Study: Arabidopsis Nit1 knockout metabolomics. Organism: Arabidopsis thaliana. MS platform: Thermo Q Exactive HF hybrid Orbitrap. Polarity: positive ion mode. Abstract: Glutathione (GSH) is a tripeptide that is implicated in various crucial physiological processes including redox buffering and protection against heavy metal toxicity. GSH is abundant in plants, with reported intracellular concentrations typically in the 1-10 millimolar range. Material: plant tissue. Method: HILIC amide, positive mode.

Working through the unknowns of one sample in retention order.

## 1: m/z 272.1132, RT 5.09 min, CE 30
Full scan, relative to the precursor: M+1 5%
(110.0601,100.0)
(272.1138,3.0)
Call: C12H18NO6+; most likely C12H17NO6 as [M+H]+. No structure assigned. This scan alone may not settle the call.
Chance of each structure for C12H17NO6 [M+H]+: P-aminophenyl-alpha-galactopyranoside, Nc1ccc(OC2OC(CO)C(O)C(O)C2O)cc1, p=0.12; not listed, p=0.88

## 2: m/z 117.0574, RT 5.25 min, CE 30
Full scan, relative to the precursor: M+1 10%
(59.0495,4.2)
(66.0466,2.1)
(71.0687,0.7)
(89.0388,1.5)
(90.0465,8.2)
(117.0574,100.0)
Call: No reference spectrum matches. No confident formula. Mass differences fit HCN to 90.0465. By mass alone: 89.0388 C7H5+.

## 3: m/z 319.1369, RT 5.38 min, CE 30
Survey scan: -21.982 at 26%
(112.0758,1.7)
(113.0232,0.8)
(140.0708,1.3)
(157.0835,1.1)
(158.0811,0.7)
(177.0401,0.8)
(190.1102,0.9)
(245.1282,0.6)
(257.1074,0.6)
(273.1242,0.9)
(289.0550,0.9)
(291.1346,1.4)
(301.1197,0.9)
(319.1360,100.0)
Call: Composition C12H24NaO8+; not identified further. This ion alone may not settle the call.

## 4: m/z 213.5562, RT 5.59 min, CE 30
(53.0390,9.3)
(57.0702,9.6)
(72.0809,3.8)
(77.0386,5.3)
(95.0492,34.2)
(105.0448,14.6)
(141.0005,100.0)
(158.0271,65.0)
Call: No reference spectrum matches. No confident formula.

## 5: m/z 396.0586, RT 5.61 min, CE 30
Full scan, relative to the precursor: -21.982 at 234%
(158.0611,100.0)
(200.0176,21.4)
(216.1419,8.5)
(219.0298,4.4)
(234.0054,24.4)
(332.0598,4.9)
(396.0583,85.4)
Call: C12H23NNaO6S3+; most likely C12H23NO6S3 as [M+Na]+. No structure assigned. This ion alone may not settle the call.

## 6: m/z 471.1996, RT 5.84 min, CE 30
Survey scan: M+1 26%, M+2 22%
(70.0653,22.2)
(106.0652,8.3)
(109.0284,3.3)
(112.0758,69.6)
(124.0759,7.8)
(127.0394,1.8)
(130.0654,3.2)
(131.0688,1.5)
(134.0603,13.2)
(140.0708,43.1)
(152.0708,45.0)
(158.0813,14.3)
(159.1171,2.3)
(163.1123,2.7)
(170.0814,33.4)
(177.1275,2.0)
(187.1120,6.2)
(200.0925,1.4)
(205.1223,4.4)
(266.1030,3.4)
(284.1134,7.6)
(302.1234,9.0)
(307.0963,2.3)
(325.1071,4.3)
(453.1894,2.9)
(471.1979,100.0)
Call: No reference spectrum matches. No confident formula. By mass alone: 152.0708 C8H10NO2+, 140.0708 C7H10NO2+, 112.0758 C6H10NO+.

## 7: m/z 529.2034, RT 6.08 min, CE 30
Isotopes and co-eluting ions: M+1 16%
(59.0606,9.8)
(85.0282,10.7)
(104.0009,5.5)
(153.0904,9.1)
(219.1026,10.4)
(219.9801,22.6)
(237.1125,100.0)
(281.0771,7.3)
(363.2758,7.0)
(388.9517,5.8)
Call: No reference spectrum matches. No confident formula. By mass alone: 85.0282 C4H5O2+, 59.0606 C2H7N2+.

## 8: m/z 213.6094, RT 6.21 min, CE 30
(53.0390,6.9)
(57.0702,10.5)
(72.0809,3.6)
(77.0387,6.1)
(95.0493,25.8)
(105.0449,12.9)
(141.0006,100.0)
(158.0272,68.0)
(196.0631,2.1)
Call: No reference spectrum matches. No confident formula. The spectrum may be mixed.

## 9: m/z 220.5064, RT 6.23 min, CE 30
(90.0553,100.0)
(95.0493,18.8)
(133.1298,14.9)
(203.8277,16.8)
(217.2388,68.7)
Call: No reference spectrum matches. No confident formula.

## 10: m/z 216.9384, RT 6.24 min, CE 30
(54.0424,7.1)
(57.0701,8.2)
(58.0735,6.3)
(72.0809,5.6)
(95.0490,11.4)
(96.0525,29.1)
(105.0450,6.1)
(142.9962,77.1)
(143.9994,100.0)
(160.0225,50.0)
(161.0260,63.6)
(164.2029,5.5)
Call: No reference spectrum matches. No confident formula.

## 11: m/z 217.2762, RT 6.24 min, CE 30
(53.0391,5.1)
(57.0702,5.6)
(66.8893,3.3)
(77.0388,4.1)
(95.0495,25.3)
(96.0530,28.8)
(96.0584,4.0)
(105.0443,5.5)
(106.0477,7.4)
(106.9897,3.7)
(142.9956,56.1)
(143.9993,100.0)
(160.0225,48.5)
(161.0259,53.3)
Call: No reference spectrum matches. No confident formula.

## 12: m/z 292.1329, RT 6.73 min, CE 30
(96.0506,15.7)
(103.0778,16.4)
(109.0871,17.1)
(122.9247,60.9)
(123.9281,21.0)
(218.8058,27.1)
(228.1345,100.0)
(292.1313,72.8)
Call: Composition C11H22N3O4S+; not identified further. This scan alone may not settle the call.

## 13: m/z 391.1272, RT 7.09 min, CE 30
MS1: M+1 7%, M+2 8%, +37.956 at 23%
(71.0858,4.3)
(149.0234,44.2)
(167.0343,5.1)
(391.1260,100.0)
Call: C17H24KN2O6+; most likely C17H24N2O6 as [M+K]+. No structure assigned. This ion alone may not settle the call.

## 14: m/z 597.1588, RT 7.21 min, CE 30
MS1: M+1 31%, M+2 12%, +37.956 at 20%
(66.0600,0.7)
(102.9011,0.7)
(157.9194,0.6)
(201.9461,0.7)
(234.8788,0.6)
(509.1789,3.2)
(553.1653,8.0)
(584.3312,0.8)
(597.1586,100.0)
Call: Best ion formula, uncertain: C28H30NaO13+. This scan alone may not settle the call.

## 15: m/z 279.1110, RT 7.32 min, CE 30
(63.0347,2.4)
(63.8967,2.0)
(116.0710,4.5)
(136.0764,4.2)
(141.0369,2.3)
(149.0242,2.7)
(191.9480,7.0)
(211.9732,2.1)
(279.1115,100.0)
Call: Best ion formula, uncertain: C12H20KN2O3+. This ion alone may not settle the call.
